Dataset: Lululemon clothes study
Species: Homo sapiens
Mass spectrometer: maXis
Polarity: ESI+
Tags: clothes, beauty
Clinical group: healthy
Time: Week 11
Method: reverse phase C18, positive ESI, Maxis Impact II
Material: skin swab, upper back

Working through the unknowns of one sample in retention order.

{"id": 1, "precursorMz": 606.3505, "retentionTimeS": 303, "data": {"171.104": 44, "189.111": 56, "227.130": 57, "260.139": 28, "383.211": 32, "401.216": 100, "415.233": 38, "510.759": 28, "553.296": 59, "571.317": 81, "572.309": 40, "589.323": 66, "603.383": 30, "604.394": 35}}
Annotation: Composition C29H52NO12+; not identified further. Likely class: Glycerolipids. This scan alone may not settle the call.
Peaks: m/z 189.111 C9H17O4+; m/z 383.211 C20H31O7+; m/z 401.216 C20H33O8+; m/z 415.233 C21H35O8+; m/z 553.296 C29H45O10+ (2 H2O + NH3 lost); m/z 571.317 C29H47O11+ (H2O + NH3 lost); m/z 572.309 C28H46NO11+ (CH6O lost); m/z 589.323 C29H49O12+ (NH3 lost)

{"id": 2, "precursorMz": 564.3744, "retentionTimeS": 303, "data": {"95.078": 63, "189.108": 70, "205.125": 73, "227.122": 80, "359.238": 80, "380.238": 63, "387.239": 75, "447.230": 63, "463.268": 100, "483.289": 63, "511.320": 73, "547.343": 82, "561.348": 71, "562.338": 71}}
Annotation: Best ion formula, uncertain: C28H54NO10+. This ion alone may not settle the call.

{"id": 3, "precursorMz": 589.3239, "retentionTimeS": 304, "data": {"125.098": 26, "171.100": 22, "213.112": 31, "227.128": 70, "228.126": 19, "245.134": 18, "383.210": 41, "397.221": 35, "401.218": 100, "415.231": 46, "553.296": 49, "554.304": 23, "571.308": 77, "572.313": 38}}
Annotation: Best ion formula, uncertain: C29H49O12+.
Peaks: m/z 213.112 C11H17O4+; m/z 227.128 C12H19O4+; m/z 245.134 C19H17+; m/z 383.210 C20H31O7+; m/z 397.221 C21H33O7+; m/z 401.218 C20H33O8+; m/z 415.231 C21H35O8+; m/z 553.296 C29H45O10+ (2 H2O lost); m/z 571.308 C29H47O11+ (H2O lost)

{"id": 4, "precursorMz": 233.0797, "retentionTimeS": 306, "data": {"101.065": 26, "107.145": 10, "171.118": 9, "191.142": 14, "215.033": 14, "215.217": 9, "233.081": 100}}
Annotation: Best ion formula, uncertain: C11H14NaO4+. This scan alone may not settle the call.

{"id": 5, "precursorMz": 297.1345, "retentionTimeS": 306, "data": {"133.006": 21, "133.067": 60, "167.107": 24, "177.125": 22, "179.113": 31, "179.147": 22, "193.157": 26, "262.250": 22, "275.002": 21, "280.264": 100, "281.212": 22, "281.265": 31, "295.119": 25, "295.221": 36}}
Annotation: No confident match or formula.

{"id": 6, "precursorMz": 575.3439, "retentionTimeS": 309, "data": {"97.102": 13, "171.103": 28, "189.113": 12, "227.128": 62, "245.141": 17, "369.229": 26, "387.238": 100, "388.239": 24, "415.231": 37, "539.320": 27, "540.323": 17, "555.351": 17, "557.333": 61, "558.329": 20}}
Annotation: Best ion formula, uncertain: C29H51O11+.
Peaks: m/z 97.102 C7H13+; m/z 171.103 C9H15O3+; m/z 189.113 C9H17O4+; m/z 227.128 C12H19O4+; m/z 245.141 C12H21O5+; m/z 369.229 C20H33O6+; m/z 387.238 C20H35O7+; m/z 415.231 C21H35O8+; m/z 539.320 C29H47O9+ (2 H2O lost); m/z 557.333 C29H49O10+ (H2O lost)

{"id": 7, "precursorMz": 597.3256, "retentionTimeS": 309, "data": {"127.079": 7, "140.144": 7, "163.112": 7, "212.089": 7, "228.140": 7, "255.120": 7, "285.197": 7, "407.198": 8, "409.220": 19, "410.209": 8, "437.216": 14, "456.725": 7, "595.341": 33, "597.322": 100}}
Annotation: Composition C29H50NaO11+; not identified further. This ion alone may not settle the call.

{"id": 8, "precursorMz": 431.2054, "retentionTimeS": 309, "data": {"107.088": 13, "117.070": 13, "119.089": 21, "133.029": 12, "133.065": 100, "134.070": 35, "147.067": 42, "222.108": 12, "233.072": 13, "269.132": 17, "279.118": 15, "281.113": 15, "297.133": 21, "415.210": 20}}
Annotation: Best ion formula, uncertain: C24H31O7+.
Peaks: m/z 117.070 C9H9+; m/z 133.029 C8H5O2+; m/z 133.065 C9H9O+; m/z 147.067 C6H11O4+; m/z 269.132 C21H17+; m/z 297.133 C15H21O6+
